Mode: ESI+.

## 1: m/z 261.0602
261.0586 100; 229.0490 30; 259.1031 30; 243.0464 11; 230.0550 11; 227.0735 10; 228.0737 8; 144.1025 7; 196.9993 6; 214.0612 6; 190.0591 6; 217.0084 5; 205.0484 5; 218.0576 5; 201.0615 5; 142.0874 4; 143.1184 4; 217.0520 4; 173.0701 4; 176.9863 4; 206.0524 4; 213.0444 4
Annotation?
Tentative composition C8H14NaO8+. This ion alone may not settle the call. Observed at 0.4 min.

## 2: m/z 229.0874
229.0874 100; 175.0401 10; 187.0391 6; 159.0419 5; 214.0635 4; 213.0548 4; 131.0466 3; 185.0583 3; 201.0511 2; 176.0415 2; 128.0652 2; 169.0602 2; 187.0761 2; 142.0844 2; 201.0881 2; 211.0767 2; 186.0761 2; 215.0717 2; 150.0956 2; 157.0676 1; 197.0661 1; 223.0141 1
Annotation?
Ion formula C14H13O3+; adduct and structure open. This scan alone may not settle the call. Observed at 0.4 min.

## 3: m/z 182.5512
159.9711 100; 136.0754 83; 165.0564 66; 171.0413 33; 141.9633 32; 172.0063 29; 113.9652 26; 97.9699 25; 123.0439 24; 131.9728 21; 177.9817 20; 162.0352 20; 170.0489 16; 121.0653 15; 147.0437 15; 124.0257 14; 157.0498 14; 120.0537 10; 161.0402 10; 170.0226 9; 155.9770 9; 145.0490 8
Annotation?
Likely inorganic or metal-containing ion. This scan alone may not settle the call. Observed at 0.4 min.

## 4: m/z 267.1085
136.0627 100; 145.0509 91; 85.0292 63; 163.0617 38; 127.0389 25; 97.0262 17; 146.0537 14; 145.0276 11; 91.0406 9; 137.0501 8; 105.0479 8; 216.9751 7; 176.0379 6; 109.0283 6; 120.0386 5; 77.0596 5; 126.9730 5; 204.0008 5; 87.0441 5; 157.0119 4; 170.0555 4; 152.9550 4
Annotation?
Ion formula C10H19O8+; adduct and structure open. This scan alone may not settle the call. Observed at 0.4 min.

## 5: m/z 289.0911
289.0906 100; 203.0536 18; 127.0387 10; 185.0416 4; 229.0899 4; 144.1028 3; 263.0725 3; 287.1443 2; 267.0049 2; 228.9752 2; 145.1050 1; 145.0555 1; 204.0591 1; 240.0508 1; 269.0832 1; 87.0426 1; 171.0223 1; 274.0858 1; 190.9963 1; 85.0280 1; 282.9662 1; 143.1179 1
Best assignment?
Likely formula C10H18O8 ([M+Na]+, ion C10H18NaO8+). This scan alone may not settle the call. Observed at 0.4 min.
Possible structures for C10H18O8 [M+Na]+ (probability): CC(C)(OC1OC(CO)C(O)C(O)C1O)C(=O)O, p=0.45; other, p=0.55
Peak formulas, by exact mass: 289.0906 C10H18NaO8+ precursor; 263.0725 C8H16NaO8+ (C2H2 lost); 229.0899 C7H17O8+ (C3HNa lost); 185.0416 C6H10NaO5+ (C4H8O3 lost); 127.0387 C6H7O3+ (C4H11NaO5 lost); 87.0426 C4H7O2+; 85.0280 C4H5O2+

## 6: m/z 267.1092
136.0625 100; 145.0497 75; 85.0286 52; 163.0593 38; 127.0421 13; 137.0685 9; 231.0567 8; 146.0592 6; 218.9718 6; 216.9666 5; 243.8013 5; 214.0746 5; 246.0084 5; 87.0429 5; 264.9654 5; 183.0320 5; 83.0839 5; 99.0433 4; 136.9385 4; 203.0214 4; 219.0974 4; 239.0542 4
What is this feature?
Ion formula C10H19O8+; adduct and structure open. This scan alone may not settle the call. Observed at 0.4 min.
Peak formulas, by exact mass: 163.0593 C6H11O5+ (C4H8O3 lost); 145.0497 C6H9O4+ (C4H10O4 lost); 99.0433 C5H7O2+ (C5H12O6 lost); 87.0429 C4H7O2+ (C6H12O6 lost); 85.0286 C4H5O2+ (C6H14O6 lost)

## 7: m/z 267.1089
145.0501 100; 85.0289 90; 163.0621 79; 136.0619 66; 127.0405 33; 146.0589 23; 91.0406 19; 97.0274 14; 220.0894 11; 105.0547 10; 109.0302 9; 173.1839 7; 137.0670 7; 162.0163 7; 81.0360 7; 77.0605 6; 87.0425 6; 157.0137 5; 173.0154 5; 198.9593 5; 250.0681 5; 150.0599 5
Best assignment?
Ion formula C10H19O8+; adduct and structure open. This scan alone may not settle the call. Some main peaks are unassigned, so the spectrum may be mixed. Observed at 0.4 min.

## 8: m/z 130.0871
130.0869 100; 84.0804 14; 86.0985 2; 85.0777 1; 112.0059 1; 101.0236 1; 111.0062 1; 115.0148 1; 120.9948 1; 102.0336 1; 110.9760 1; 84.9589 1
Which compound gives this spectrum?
Likely formula C6H11NO2 ([M+H]+, ion C6H12NO2+). Observed at 0.3 min.
Possible structures for C6H11NO2 [M+H]+ (probability): N-Methyl-L-proline, CN1CCCC1C(=O)O, p=0.12; other, p=0.88
Peak formulas, by exact mass: 130.0869 C6H12NO2+ precursor; 84.0804 C5H10N+ (CH2O2 lost)

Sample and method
Sample origin: Citrus sinensis
Acquired on: maXis 4G
Preparation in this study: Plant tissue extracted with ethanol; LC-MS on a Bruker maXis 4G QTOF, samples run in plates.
Sample metadata: genotype: rootstock: Swingle; hlb disease rating: 3.5; health: Sick; material: Leaf; strain: Hamlin
Dataset: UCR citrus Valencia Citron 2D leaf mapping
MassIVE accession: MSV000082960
